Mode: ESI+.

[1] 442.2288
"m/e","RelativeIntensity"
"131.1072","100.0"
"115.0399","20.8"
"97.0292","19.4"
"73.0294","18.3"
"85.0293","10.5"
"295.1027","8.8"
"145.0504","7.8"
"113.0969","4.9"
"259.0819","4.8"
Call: By mass alone: 131.1072 C7H15O2+, 115.0399 C5H7O3+, 97.0292 C5H5O2+, 85.0293 C4H5O2+, 73.0294 C3H5O2+. Retention time: 182 s.

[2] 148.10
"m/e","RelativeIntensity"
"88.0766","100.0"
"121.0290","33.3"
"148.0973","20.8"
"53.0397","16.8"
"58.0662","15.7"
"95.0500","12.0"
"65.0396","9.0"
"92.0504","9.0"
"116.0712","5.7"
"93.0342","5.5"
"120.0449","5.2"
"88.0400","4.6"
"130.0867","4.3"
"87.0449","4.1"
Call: By mass alone: 92.0504 C6H6N+. Retention time: 172 s.

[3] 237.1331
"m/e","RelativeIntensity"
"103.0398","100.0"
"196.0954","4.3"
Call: By mass alone: 103.0398 C4H7O3+. Retention time: 186 s.

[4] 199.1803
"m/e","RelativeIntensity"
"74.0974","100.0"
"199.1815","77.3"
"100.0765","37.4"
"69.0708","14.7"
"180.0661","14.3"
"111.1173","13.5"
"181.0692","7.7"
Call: By mass alone: 111.1173 C8H15+, 100.0765 C5H10NO+, 74.0974 C4H12N+, 69.0708 C5H9+. Retention time: 171 s.

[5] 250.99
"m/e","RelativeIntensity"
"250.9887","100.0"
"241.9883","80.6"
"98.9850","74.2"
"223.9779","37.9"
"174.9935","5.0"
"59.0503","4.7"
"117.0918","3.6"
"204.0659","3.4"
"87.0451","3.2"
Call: Reads as inorganic or metal-containing ion. Estimated probability 0.80. Retention time: 177 s.

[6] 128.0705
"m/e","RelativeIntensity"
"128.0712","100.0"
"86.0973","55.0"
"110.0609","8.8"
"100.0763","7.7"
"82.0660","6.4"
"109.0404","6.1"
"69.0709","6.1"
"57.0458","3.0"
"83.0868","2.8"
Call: By mass alone: 110.0609 C6H8NO+, 100.0763 C5H10NO+, 82.0660 C5H8N+, 69.0709 C5H9+. Retention time: 174 s.

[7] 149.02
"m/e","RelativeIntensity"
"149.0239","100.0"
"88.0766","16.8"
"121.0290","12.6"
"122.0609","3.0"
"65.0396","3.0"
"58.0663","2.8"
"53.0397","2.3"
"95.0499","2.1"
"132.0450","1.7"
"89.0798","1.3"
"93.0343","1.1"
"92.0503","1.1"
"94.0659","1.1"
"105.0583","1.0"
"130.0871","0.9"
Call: By mass alone: 93.0343 C6H5O+, 65.0396 C5H5+. Retention time: 173 s.

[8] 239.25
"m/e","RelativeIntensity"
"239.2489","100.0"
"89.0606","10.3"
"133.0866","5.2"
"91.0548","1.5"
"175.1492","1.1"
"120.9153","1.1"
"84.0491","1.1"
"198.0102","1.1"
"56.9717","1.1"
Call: No confident match or formula. Retention time: 188 s.

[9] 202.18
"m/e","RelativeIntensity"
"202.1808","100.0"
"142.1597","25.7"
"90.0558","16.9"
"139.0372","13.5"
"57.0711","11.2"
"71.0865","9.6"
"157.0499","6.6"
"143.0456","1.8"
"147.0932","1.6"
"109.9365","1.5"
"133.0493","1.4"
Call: By mass alone: 142.1597 C9H20N+, 90.0558 C3H8NO2+, 71.0865 C5H11+. Retention time: 176 s.

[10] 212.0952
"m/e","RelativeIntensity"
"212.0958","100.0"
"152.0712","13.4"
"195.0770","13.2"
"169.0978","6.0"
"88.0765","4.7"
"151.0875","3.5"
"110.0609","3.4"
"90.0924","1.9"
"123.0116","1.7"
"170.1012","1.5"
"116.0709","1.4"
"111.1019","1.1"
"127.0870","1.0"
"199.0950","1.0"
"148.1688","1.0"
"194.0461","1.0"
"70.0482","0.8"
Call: By mass alone: 90.0924 C4H12NO+, 88.0765 C4H10NO+. Retention time: 178 s.

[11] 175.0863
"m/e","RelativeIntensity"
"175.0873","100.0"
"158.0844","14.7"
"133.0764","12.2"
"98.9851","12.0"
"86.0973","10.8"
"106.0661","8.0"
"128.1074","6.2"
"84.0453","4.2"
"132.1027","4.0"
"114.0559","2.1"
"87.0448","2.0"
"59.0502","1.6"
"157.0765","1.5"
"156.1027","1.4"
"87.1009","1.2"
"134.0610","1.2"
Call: By mass alone: 157.0765 C10H9N2+, 133.0764 C8H9N2+, 114.0559 C5H8NO2+, 106.0661 C7H8N+, 84.0453 C4H6NO+. Often a marker: 84.0453 (glutamate or glutamine fragment); isomers are possible. Retention time: 176 s.

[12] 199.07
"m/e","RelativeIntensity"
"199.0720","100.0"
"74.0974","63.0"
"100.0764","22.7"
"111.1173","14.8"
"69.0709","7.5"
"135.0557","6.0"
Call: By mass alone: 100.0764 C5H10NO+, 74.0974 C4H12N+. Retention time: 188 s.

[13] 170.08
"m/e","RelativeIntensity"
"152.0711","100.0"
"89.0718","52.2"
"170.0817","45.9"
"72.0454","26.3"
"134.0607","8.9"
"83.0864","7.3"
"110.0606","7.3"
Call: By mass alone: 152.0711 C8H10NO2+, 110.0606 C6H8NO+, 89.0718 C3H9N2O+, 72.0454 C3H6NO+. Retention time: 182 s.

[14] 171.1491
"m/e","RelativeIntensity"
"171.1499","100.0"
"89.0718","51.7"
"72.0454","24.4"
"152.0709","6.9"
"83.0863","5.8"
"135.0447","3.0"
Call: By mass alone: 89.0718 C3H9N2O+, 83.0863 C6H11+, 72.0454 C3H6NO+. Retention time: 187 s.

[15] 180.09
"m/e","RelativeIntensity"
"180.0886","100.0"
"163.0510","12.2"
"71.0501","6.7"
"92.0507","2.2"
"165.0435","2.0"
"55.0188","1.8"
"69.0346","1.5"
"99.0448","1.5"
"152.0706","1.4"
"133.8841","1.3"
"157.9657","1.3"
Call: By mass alone: 71.0501 C4H7O+. Retention time: 174 s.

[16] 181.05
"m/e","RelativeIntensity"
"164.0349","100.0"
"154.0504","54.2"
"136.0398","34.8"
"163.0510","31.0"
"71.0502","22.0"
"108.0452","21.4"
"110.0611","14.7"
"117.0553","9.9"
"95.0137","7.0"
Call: By mass alone: 117.0553 C5H9O3+, 108.0452 C6H6NO+, 95.0137 C5H3O2+, 71.0502 C4H7O+. Retention time: 172 s.

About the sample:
Species: Solirubrobacter_sp
Mass spectrometer: Q Exactive
Preparation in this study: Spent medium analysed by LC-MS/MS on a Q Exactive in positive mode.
Material: spent medium
Treatment: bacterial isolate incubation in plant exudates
Strain: URHD0082
Method: Q Exactive, positive mode, LC-MS/MS
Title: Avena isolates exudates uptake
